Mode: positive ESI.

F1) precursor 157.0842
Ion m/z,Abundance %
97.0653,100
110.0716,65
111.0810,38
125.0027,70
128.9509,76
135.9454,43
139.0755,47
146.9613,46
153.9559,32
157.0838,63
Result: Ion formula probably C6H14NaO3+. This spectrum alone may not be enough to confirm it. Some main peaks are unassigned, so the spectrum may be mixed. Retention 51 s.

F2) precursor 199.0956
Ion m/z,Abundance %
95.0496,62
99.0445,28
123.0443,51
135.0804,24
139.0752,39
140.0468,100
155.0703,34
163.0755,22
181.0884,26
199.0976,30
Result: Likely formula C10H14O4 ([M+H]+, ion C10H15O4+). A better scan would help confirm this. (p = 0.77). Retention 50 s.
Annotated peaks: 95.0496 C6H7O+; 99.0445 C5H7O2+; 123.0443 C7H7O2+; 135.0804 C9H11O+; 139.0752 C8H11O2+; 140.0468 C7H8O3+•; 155.0703 C8H11O3+; 163.0755 C10H11O2+; 199.0976 C10H15O4+ (precursor)

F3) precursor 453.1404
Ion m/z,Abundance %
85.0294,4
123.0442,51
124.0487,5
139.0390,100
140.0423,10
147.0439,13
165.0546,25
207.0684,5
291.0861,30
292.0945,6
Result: Tentatively Catechin 7-O-glucopyranoside, OCC1OC(Oc2cc(O)c3c(c2)OC(c2ccc(O)c(O)c2)C(O)C3)C(O)C(O)C1O or a related isomer (C21H24O11, [M+H]+). (p = 0.50). Retention 57 s.
Annotated peaks: 85.0294 C4H5O2+; 123.0442 C7H7O2+; 139.0390 C7H7O3+; 147.0439 C9H7O2+; 165.0546 C9H9O3+; 291.0861 C15H15O6+
Ranked candidates for C21H24O11 [M+H]+: Catechin 7-O-glucopyranoside, OCC1OC(Oc2cc(O)c3c(c2)OC(c2ccc(O)c(O)c2)C(O)C3)C(O)C(O)C1O 50%; Catechin-5-O-glucoside, OCC1OC(Oc2cc(O)cc3c2CC(O)C(c2ccc(O)c(O)c2)O3)C(O)C(O)C1O 17%; Catechin 4'-O-glucopyranoside, OCC1OC(Oc2ccc(C3Oc4cc(O)cc(O)c4CC3O)cc2O)C(O)C(O)C1O 7%; Catechin 3'-glucoside, OCC1OC(Oc2cc(C3Oc4cc(O)cc(O)c4CC3O)ccc2O)C(O)C(O)C1O 5%; none of these 21%

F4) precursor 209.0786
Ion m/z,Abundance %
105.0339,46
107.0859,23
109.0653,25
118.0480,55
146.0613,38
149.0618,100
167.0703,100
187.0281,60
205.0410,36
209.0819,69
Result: Low-mass fragments fit 109.0653 C7H9O+, 107.0859 C8H11+. Retention 57 s.

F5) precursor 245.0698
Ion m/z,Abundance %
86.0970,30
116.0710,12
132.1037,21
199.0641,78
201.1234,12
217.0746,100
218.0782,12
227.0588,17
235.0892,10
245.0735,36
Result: Likely metal adduct ion. A better scan would help confirm this. (p = 0.83). Retention 53 s.

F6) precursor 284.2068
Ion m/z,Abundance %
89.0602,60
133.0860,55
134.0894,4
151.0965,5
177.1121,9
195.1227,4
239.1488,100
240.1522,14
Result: Tentatively 3,6,9,12,15-Pentaoxaheptadecan-1-ol, CCOCCOCCOCCOCCOCCO (C12H26O6, [M+NH4]+). Likely class: Organooxygen compounds. (p = 0.55). Retention 52 s.
Annotated peaks: 89.0602 C4H9O2+; 133.0860 C6H13O3+; 151.0965 C6H15O4+; 239.1488 C10H23O6+
Ranked candidates for C12H26O6 [M+NH4]+: 3,6,9,12,15-Pentaoxaheptadecan-1-ol, CCOCCOCCOCCOCCOCCO 55%; none of these 45%

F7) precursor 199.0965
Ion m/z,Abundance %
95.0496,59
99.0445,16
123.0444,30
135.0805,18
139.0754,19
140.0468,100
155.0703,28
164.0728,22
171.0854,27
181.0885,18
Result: Likely formula C10H14O4 ([M+H]+, ion C10H15O4+). A better scan would help confirm this. (p = 0.88). Retention 58 s.
Annotated peaks: 95.0496 C6H7O+; 99.0445 C5H7O2+; 123.0444 C7H7O2+; 135.0805 C9H11O+; 139.0754 C8H11O2+; 140.0468 C7H8O3+•; 155.0703 C8H11O3+

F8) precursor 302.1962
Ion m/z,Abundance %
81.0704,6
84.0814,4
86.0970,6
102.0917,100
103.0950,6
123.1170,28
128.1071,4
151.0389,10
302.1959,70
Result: Tentatively CC1(C)CC(OC(=O)CCC(=O)O)CC(C)(C)N1CCO (C15H27NO5, [M+H]+). (p = 0.64). Retention 51 s.
Annotated peaks: 81.0704 C6H9+; 86.0970 C5H12N+; 102.0917 C5H12NO+; 123.1170 C9H15+; 151.0389 C8H7O3+; 302.1959 C15H28NO5+ (precursor)
Ranked candidates for C15H27NO5 [M+H]+: CC1(C)CC(OC(=O)CCC(=O)O)CC(C)(C)N1CCO 64%; CC1(C)CC(O)CC(C)(C)N1CCOC(=O)CCC(=O)O 5%; CCON1C(C)(C)CC(OC(=O)CCC(=O)O)CC1(C)C 4%; CC(O)N1C(C)(C)CC(OC(=O)CCC(=O)O)CC1(C)C 3%; none of these 24%

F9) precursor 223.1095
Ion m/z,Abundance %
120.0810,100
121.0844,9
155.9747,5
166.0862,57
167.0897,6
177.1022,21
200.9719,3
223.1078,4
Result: Tentatively Glycyl-phenylalanine, NCC(=O)NC(Cc1ccccc1)C(=O)O or a related isomer (C11H14N2O3, [M+H]+). (p = 0.52). Retention 54 s.
Annotated peaks: 120.0810 C8H10N+; 166.0862 C9H12NO2+; 177.1022 C10H13N2O+; 223.1078 C11H15N2O3+ (precursor)
Ranked candidates for C11H14N2O3 [M+H]+: Glycyl-phenylalanine, NCC(=O)NC(Cc1ccccc1)C(=O)O 11%; none of these 89%

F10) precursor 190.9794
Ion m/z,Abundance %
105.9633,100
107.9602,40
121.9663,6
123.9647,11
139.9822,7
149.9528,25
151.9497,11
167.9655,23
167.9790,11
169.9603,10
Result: Likely inorganic or metal-containing ion. (p = 0.80). Retention 54 s.

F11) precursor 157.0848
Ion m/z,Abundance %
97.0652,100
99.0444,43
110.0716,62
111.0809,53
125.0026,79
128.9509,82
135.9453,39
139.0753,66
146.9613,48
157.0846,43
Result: Neutral losses: H2O to 139.0753. Low-mass fragments fit 111.0809 C7H11O+, 110.0716 C5H8N3+, 99.0444 C5H7O2+, 97.0652 C6H9O+. Retention 57 s.

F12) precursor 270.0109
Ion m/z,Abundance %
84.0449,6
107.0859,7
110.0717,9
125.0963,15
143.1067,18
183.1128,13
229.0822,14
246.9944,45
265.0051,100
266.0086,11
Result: Unknown. Retention 56 s.

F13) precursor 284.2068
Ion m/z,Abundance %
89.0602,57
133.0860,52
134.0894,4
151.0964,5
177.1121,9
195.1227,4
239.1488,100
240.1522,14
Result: Tentatively 3,6,9,12,15-Pentaoxaheptadecan-1-ol, CCOCCOCCOCCOCCOCCO (C12H26O6, [M+NH4]+). (p = 0.55). Retention 58 s.
Annotated peaks: 89.0602 C4H9O2+; 133.0860 C6H13O3+; 151.0964 C6H15O4+; 239.1488 C10H23O6+
Ranked candidates for C12H26O6 [M+NH4]+: 3,6,9,12,15-Pentaoxaheptadecan-1-ol, CCOCCOCCOCCOCCOCCO 55%; none of these 45%

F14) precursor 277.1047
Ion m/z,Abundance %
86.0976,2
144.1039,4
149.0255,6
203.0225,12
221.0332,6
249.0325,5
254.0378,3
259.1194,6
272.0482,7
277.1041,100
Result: No confident match or formula. Retention 56 s.

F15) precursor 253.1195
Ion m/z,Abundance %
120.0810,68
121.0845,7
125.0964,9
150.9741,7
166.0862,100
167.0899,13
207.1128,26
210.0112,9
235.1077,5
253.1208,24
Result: Tentatively Ser-phe, NC(CO)C(=O)NC(Cc1ccccc1)C(=O)O or a related isomer (C12H16N2O4, [M+H]+). A better scan would help confirm this. (p = 0.59). Retention 54 s.
Annotated peaks: 120.0810 C8H10N+; 125.0964 C8H13O+; 166.0862 C9H12NO2+; 207.1128 C11H15N2O2+; 235.1077 C12H15N2O3+; 253.1208 C12H17N2O4+ (precursor)
Ranked candidates for C12H16N2O4 [M+H]+: Ser-phe, NC(CO)C(=O)NC(Cc1ccccc1)C(=O)O 59%; none of these 41%

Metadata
Source: Homo sapiens
Acquired on: Q Exactive
Study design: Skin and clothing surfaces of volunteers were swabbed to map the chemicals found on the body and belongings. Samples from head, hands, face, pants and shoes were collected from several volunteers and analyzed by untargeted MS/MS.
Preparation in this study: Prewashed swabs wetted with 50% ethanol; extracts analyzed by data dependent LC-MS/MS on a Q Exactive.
Extract: 50% ethanol swab
Material: skin and surface swab
Study: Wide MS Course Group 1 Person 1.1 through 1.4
